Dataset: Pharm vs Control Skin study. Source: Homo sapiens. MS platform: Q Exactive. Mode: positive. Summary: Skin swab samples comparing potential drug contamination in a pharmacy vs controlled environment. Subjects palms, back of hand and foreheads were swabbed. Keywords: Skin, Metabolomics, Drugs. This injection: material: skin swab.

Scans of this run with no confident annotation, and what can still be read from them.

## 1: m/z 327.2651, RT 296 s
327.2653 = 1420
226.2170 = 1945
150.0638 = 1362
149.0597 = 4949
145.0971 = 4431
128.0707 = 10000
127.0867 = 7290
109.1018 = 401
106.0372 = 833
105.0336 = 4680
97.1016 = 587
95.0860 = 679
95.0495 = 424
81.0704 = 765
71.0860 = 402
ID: By mass alone: 145.0971 C6H13N2O2+, 128.0707 C6H10NO2+, 127.0867 C6H11N2O+, 97.1016 C7H13+, 95.0860 C7H11+, 81.0704 C6H9+.

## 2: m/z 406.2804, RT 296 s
371.2441 = 3730 [C20H35O6+ loss of H2O + NH3]
271.2233 = 471
245.1391 = 6328 [C12H21O5+]
227.1281 = 3982
201.1487 = 10000 [C11H21O3+]
189.1122 = 3396 [C9H17O4+]
171.1016 = 1250 [C9H15O3+]
153.0926 = 437
127.1119 = 2208 [C8H15O+]
125.0961 = 3433 [C8H13O+]
109.1015 = 859 [C8H13+]
107.0854 = 662 [C8H11+]
97.1012 = 2118 [C7H13+]
89.0598 = 446 [C4H9O2+]
83.0857 = 431 [C6H11+]
81.0702 = 453 [C6H9+]
67.0548 = 712 [C5H7+]
57.0704 = 2891 [C4H9+]
55.0547 = 576 [C4H7+]
ID: Ion formula probably C20H40NO7+.

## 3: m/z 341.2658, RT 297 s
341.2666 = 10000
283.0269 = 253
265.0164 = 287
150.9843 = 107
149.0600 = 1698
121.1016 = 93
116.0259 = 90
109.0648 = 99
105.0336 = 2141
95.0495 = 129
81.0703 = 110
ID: Ion formula probably C18H38NaO4+. Another ion of the same compound would help confirm this.
